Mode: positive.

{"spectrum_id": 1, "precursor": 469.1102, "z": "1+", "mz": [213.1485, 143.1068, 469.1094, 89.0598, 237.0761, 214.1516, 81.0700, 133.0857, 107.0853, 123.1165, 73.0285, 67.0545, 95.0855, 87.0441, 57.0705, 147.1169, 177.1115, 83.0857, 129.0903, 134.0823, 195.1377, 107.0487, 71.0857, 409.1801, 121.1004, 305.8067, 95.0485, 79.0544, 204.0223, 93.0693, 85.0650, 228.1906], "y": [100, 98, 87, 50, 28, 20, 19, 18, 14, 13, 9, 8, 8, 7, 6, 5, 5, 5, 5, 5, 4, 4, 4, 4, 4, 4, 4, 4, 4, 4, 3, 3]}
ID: Fragments with one fitting formula: 147.1169 C11H15+, 143.1068 C8H15O2+, 123.1165 C9H15+, 107.0853 C8H11+, 95.0855 C7H11+, 89.0598 C4H9O2+, 87.0441 C4H7O2+, 81.0700 C6H9+, 73.0285 C3H5O2+, 67.0545 C5H7+, 57.0705 C4H9+. Tentative formulas, best first: C17H26O13P+ (score 0.39, explains 92%); C22H22NaO10+ (score 0.29, explains 92%); C24H21O10+ (score 0.13, explains 92%). Elutes at 268 s.

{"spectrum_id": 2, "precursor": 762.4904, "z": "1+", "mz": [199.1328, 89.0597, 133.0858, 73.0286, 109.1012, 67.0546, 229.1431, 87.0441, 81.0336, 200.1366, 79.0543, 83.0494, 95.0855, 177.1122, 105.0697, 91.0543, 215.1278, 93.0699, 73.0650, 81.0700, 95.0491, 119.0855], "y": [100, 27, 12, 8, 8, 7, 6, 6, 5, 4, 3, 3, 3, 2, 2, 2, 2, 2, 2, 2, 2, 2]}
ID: Fragments with one fitting formula: 109.1012 C8H13+, 89.0597 C4H9O2+, 87.0441 C4H7O2+, 73.0286 C3H5O2+, 67.0546 C5H7+. Elutes at 268 s.

{"spectrum_id": 3, "precursor": 383.2041, "z": "1+", "mz": [383.2043, 314.8816, 339.2150, 128.0831, 332.8929, 89.0596, 171.1378, 296.8707, 81.0701, 323.1456, 95.0855, 323.1823, 107.0853, 87.0441, 121.1015, 133.1011, 193.0829, 95.0493, 67.0546, 109.1007, 79.0543, 133.0850, 73.0287, 70.0654, 228.1217, 103.0391], "y": [100, 13, 10, 7, 6, 4, 4, 2, 2, 2, 2, 2, 2, 1, 1, 1, 1, 1, 1, 1, 1, 1, 1, 1, 1, 1], "ann": ["precursor", "", "C17H32NaO5+ loss of CO2", "", "", "C4H9O2+", "C10H19O2+", "", "C6H9+", "C15H24NaO6+ loss of C3H8O", "C7H11+", "C16H28NaO5+ loss of C2H4O2", "C8H11+", "C4H7O2+", "C9H13+", "", "C9H14NaO3+ loss of C9H18O4", "C6H7O+", "C5H7+", "C8H13+", "C6H7+", "", "C3H5O2+", "", "", "C4H7O3+"]}
ID: C18H32NaO7+; most likely C18H32O7 as [M+Na]+. No structure assigned. A better scan would help confirm this. Elutes at 269 s.

{"spectrum_id": 4, "precursor": 544.3328, "z": "1+", "mz": [143.1067, 89.0597, 103.0389, 133.0859, 87.0441, 244.1625, 243.1588, 144.1100, 71.0857, 73.0287, 177.1116, 99.0802, 59.0497, 187.1323, 147.0646, 80.0546, 103.0754, 102.0674, 131.0703, 447.3437], "y": [100, 14, 11, 8, 5, 4, 4, 3, 3, 2, 2, 2, 2, 2, 2, 1, 1, 1, 1, 1], "ann": ["C8H15O2+ (*CCOC(=O)CCCCC)", "C4H9O2+", "C4H7O3+ (*CCOCC(=O)O)", "", "C4H7O2+", "", "C13H23O4+", "", "", "", "", "", "", "", "", "", "", "", "", ""]}
ID: [M+NH4]+ of C24H46O12, probably CCCCCC(=O)OCCOCCOCCOCCOCCOCCOCCOCCOCC(=O)O. Class: Carboxylic acids and derivatives. Elutes at 272 s.
Possible structures for C24H46O12 [M+NH4]+ (probability): CCCCCC(=O)OCCOCCOCCOCCOCCOCCOCCOCCOCC(=O)O, p=74% | none of these, p=26%

{"spectrum_id": 5, "precursor": 588.3603, "z": "1+", "mz": [143.1067, 89.0597, 103.0389, 243.1589, 133.0858, 244.1623, 87.0441, 144.1099, 71.0859, 177.1124, 147.0651, 201.1123, 99.0804, 73.0285, 59.0496, 131.0701, 187.1334, 245.1642, 155.1063, 103.0754], "y": [100, 14, 13, 8, 8, 7, 5, 4, 3, 2, 2, 2, 2, 1, 1, 1, 1, 1, 1, 1], "ann": ["C8H15O2+", "C4H9O2+", "C4H7O3+", "C13H23O4+", "", "", "C4H7O2+", "", "", "", "", "", "", "", "", "", "", "", "", ""]}
ID: Tentatively CCCCCC(=O)OCCOCCOCCOCCOCCOCCOCCOCCOCCOCC(=O)O (C26H50O13, [M+NH4]+). Class: Carboxylic acids and derivatives. Elutes at 273 s.
Possible structures for C26H50O13 [M+NH4]+ (probability): CCCCCC(=O)OCCOCCOCCOCCOCCOCCOCCOCCOCCOCC(=O)O, p=60% | none of these, p=40%

{"spectrum_id": 6, "precursor": 381.1874, "z": "1+", "mz": [381.1883, 321.1667, 119.0856, 261.1457, 91.0542, 169.1220, 161.1329, 321.1296, 89.0595, 171.1381, 99.0442, 143.1069, 312.8772, 105.0698, 261.1103, 67.0546, 321.2033, 320.1540, 85.0650, 135.1167, 97.0649, 69.0703, 109.1013, 322.1703, 334.8640, 354.3727, 84.9598, 339.2219, 121.1023, 84.0811, 111.0794], "y": [100, 36, 15, 13, 13, 11, 10, 9, 8, 6, 6, 5, 5, 5, 5, 5, 5, 4, 4, 4, 3, 3, 3, 3, 3, 3, 3, 3, 3, 3, 2], "ann": ["precursor", "C16H26NaO5+ loss of C2H4O2", "C9H11+", "C14H22NaO3+ loss of C4H8O4", "C7H7+", "C10H17O2+", "C12H17+", "C15H22NaO6+ loss of C3H8O", "C4H9O2+", "C10H19O2+", "C5H7O2+", "C8H15O2+", "", "C8H9+", "C13H18NaO4+ loss of C5H12O3", "C5H7+", "", "", "C5H9O+", "C10H15+", "C6H9O+", "C5H9+", "C8H13+", "", "", "", "", "", "", "", "C7H11O+"]}
ID: Tentative composition C18H30NaO7+. Elutes at 274 s.

{"spectrum_id": 7, "precursor": 601.3799, "z": "1+", "mz": [143.1066, 89.0596, 213.1484, 133.0858, 87.0441, 214.1517, 73.0285, 177.1120, 81.0700, 129.0908, 71.0857, 123.1165, 144.1100, 89.0234, 157.1219, 73.0650, 99.0804, 187.1324, 67.0545, 243.1595, 79.0544, 71.0494, 445.1253, 107.0850, 185.0795, 447.3447, 134.0891, 90.0632, 93.0702, 548.8935], "y": [100, 36, 29, 19, 7, 6, 5, 5, 5, 4, 4, 4, 4, 4, 2, 2, 1, 1, 1, 1, 1, 1, 1, 1, 1, 1, 1, 1, 1, 1], "ann": ["C8H15O2+", "C4H9O2+", "C12H21O3+", "", "C4H7O2+", "", "C3H5O2+", "C8H17O4+", "C6H9+", "C7H13O2+", "C5H11+", "C9H15+", "", "", "", "", "", "", "", "", "", "", "", "", "", "", "", "", "", ""]}
ID: Tentative composition C28H57O13+. Elutes at 274 s.
Possible structures for C28H56O13 [M+H]+ (probability): CCCCCC(=O)OCCOCCOCCOCCOCCOCCOCCOCCOCCOCCOCCO, p=37% | CCC(C)(C)C(=O)OCCOCCOCCOCCOCCOCCOCCOCCOCCOCCOCCO, p=4% | none of these, p=59%

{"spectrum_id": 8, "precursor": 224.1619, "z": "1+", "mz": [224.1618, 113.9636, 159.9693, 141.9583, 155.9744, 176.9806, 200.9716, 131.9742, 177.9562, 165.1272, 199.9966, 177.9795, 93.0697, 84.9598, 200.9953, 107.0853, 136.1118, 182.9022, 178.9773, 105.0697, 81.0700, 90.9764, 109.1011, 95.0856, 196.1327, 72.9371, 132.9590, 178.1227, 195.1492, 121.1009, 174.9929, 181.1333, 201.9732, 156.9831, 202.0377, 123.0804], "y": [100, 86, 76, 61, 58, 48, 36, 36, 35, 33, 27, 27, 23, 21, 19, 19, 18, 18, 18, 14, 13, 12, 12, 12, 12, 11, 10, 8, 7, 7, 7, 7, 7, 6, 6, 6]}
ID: Ion formula C11H23NNaO2+; adduct and structure open. Another ion of the same compound would help confirm this. Some main peaks are unassigned, so the spectrum may be mixed. Elutes at 276 s.

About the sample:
Organism or sample type: Homo sapiens
Instrument: Q Exactive
Study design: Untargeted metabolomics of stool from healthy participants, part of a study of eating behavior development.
Material: stool
Clinical group: healthy
Extract: ethanol-water (9:1)
Method: C18 RP-UHPLC, Q Exactive, positive mode
Title: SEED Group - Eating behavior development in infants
Keywords: Metabolomics
